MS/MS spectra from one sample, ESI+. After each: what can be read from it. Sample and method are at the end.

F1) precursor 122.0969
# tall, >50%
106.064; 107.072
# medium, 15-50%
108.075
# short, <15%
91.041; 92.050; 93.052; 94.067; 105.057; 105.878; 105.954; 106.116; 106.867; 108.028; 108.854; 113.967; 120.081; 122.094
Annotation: [M+H]+ of C8H11N; a weak lead is N,N-Dimethylaniline, CN(C)c1ccccc1 or something close to it. Likely class: Pyridines and derivatives. Estimated probability 0.58. RT = 613 s.
Peak formulas, by exact mass: 92.050 C6H6N+ loss of C2H6 | 106.064 C7H8N+ loss of CH4
Possible structures for C8H11N [M+H]+ (probability): 0.29 N,N-Dimethylaniline, CN(C)c1ccccc1 | 0.05 2,4,6-Trimethylpyridine, Cc1cc(C)nc(C)c1 | 0.66 something else

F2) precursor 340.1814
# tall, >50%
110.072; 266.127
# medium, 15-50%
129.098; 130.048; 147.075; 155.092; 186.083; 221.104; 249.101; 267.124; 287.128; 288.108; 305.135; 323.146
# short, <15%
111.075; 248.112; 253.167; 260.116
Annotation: Likely metal adduct ion. Estimated probability 0.62. RT = 149 s

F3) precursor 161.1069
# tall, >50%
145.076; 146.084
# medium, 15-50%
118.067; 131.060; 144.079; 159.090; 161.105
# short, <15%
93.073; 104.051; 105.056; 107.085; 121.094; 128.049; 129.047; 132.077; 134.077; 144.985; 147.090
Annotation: Likely formula C10H12N2 ([M+H]+, ion C10H13N2+). Estimated probability 0.89. RT = 688 s.
Peak formulas, by exact mass: 107.085 C8H11+ loss of C2H2N2 | 131.060 C8H7N2+ loss of C2H6 | 145.076 C9H9N2+ loss of CH4 | 146.084 C9H10N2+•

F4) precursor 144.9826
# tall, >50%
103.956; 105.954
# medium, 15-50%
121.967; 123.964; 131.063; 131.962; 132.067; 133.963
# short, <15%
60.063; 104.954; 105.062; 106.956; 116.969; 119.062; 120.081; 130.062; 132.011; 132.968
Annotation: Ion formula probably C5H2N2NaS+. The call may need more than this one scan. Some main peaks are unassigned, so the spectrum may be mixed. RT = 728 s

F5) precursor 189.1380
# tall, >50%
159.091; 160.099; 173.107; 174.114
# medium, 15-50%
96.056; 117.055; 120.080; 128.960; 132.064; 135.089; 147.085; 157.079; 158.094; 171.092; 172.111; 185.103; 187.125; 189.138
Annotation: Ion formula probably C12H17N2+. Some main peaks are unassigned, so the spectrum may be mixed. RT = 747 s

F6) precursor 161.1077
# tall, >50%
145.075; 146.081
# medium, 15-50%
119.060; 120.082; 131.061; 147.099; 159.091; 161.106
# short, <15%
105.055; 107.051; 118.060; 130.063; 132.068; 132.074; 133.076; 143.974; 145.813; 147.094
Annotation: Ion formula probably C10H13N2+. RT = 772 s

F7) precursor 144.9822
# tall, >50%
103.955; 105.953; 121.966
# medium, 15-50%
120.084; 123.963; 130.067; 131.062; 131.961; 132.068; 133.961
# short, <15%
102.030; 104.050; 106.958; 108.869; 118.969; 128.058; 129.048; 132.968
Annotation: Likely inorganic or metal-containing ion. Estimated probability 0.65. RT = 769 s

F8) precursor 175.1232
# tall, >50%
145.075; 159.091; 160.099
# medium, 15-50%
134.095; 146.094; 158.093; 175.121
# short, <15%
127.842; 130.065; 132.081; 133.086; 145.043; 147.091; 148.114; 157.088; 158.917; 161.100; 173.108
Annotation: Likely formula C11H14N2 ([M+H]+, ion C11H15N2+). Estimated probability 0.79. RT = 786 s.
Peak formulas, by exact mass: 130.065 C9H8N+ loss of C2H7N | 132.081 C9H10N+ loss of C2H5N | 145.075 C9H9N2+ loss of C2H6 | 147.091 C9H11N2+ loss of C2H4 | 157.088 C11H11N+• | 159.091 C10H11N2+ loss of CH4 | 160.099 C10H12N2+•

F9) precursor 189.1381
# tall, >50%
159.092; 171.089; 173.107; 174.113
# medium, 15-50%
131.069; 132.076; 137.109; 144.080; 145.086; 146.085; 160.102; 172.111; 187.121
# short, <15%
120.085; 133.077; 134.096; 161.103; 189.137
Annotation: Ion formula probably C12H17N2+. Some main peaks are unassigned, so the spectrum may be mixed. RT = 688 s

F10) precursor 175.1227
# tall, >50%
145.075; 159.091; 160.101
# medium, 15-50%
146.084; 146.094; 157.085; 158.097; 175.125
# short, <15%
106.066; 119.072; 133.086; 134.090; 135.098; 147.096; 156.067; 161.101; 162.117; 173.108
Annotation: Likely formula C11H14N2 ([M+H]+, ion C11H15N2+). RT = 750 s

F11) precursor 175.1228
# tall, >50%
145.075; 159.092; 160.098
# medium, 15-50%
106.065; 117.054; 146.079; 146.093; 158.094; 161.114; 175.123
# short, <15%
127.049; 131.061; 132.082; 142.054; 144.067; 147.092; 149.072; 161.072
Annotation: Ion formula probably C11H15N2+. RT = 600 s

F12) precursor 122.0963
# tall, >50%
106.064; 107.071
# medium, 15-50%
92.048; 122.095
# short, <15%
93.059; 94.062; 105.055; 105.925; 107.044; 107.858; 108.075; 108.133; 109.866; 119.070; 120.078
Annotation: Composition C8H12N+; not identified further. RT = 573 s

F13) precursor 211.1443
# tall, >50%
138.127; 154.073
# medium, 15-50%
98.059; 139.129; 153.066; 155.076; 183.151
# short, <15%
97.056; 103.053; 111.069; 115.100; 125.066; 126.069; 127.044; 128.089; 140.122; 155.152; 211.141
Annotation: [M+H]+ of C11H18N2O2; a weak lead is Cyclo(proline-leucine), CC(C)CC1NC(=O)C2CCCN2C1=O or something close to it. RT = 174 s

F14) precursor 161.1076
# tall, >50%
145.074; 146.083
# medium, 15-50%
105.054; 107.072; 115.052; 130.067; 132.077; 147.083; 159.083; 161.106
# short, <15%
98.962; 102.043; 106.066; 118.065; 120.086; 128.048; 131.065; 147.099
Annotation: Ion formula probably C10H13N2+. Some main peaks are unassigned, so the spectrum may be mixed. RT = 634 s

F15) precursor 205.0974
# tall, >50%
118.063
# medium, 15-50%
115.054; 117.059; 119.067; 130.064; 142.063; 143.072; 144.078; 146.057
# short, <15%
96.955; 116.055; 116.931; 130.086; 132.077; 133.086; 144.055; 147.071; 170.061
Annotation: Likely formula C11H12N2O2 ([M+H]+, ion C11H13N2O2+). Some main peaks are unassigned, so the spectrum may be mixed. RT = 100 s

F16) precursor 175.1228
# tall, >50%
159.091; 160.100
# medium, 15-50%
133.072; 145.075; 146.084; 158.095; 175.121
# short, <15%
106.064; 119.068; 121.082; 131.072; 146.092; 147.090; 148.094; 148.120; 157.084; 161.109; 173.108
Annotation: Likely formula C11H14N2 ([M+H]+, ion C11H15N2+). Estimated probability 0.79. RT = 681 s.
Peak formulas, by exact mass: 146.084 C9H10N2+• | 159.091 C10H11N2+ loss of CH4 | 160.100 C10H12N2+•

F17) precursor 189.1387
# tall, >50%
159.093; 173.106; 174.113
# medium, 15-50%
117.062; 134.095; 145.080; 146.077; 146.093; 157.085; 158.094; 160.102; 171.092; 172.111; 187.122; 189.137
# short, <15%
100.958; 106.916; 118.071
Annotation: Ion formula probably C12H17N2+. RT = 785 s

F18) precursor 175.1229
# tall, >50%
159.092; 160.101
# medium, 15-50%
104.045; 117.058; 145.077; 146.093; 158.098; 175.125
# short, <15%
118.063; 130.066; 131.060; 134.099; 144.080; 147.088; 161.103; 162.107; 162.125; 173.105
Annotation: Likely formula C11H14N2 ([M+H]+, ion C11H15N2+). RT = 652 s

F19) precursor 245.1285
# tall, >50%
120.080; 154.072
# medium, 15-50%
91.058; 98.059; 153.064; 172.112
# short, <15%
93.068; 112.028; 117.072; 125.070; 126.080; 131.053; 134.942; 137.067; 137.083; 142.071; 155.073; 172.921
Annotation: [M+H]+ of C14H16N2O2; a weak lead is cyclo(L-Phe-D-Pro), O=C1NC(Cc2ccccc2)C(=O)N2CCCC12 or something close to it. Some main peaks are unassigned, so the spectrum may be mixed. RT = 196 s

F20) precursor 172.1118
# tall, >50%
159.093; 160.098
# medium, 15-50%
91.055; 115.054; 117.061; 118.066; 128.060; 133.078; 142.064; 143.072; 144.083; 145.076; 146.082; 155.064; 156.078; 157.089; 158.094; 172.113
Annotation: Ion formula probably C12H14N+. Some main peaks are unassigned, so the spectrum may be mixed. RT = 677 s

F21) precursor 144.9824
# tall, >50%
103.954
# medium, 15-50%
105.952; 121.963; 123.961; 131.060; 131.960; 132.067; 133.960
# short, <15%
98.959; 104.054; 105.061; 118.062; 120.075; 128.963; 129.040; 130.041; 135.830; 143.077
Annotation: Ion formula probably C5H2N2NaS+. The call may need more than this one scan. Some main peaks are unassigned, so the spectrum may be mixed. RT = 686 s

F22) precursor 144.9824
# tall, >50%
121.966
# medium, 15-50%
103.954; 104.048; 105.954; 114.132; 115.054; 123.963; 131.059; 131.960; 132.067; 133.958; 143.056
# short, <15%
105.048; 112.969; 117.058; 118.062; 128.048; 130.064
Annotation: Ion formula probably C5H2N2NaS+. The call may need more than this one scan. Some main peaks are unassigned, so the spectrum may be mixed. RT = 641 s

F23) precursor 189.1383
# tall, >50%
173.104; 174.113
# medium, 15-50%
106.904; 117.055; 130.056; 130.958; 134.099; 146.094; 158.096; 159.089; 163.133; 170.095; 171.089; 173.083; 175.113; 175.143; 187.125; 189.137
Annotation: Ion formula probably C12H17N2+. The call may need more than this one scan. Some main peaks are unassigned, so the spectrum may be mixed. RT = 598 s

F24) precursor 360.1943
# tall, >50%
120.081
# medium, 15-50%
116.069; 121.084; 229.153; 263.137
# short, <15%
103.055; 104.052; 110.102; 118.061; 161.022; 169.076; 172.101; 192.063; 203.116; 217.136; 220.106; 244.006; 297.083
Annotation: Ion formula probably C16H30N3O4S+. The call may need more than this one scan. RT = 174 s

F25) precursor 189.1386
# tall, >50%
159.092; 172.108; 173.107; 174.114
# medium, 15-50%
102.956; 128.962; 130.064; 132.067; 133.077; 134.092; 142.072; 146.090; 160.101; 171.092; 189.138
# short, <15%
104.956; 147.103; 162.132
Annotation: Ion formula probably C12H17N2+. Some main peaks are unassigned, so the spectrum may be mixed. RT = 646 s

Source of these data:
Species named by the depositors: Bacteria
Acquired on: maXis
Health: cystic fibrosis
Method: maXis LC-MS/MS
Medium: ISP2
Material: bacterial culture
Dataset: CF sputum bacterial isolates
